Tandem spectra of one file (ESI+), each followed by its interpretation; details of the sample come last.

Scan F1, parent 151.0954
45.0336 100 C2H5O+, 46.0368 12, 134.0575 8, 88.0744 7, 68.9356 5, 72.9420 5, 112.9698 5
Interpretation: Likely formula C6H14O4 ([M+H]+, ion C6H15O4+). Confidence 0.80. Observed at 1.7 min.
Ranked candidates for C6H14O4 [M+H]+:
  0.44 Triethylene glycol, OCCOCCOCCO
  0.07 2,4-dimethoxybutane-1,3-diol, COCC(O)C(CO)OC
  0.03 4-methoxypentane-1,2,3-triol, COC(C)C(O)C(O)CO
  0.46 none of these

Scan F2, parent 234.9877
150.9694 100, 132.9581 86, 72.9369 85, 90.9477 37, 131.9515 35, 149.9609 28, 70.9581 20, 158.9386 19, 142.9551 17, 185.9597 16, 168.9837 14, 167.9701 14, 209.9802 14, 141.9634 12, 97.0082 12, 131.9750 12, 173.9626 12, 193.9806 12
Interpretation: Reads as inorganic or metal-containing ion. Confidence 0.65. Observed at 1.8 min.

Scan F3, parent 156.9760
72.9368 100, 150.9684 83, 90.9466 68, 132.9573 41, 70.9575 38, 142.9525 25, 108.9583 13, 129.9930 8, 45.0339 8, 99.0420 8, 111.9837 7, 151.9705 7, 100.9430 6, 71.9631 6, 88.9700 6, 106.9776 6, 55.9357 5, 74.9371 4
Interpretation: Reads as inorganic or metal-containing ion. Confidence 0.80. Observed at 2.0 min.

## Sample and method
Organism: Nepenthes x ventrata
Mass spectrometer: Bruker Daltonics maXis series
Time: 0 h
Treatment: untreated (no prey)
Material: pitcher tissue
Extract: non-polar (MTBE)
Method: diluted 1:10 injection, positive mode
Dataset: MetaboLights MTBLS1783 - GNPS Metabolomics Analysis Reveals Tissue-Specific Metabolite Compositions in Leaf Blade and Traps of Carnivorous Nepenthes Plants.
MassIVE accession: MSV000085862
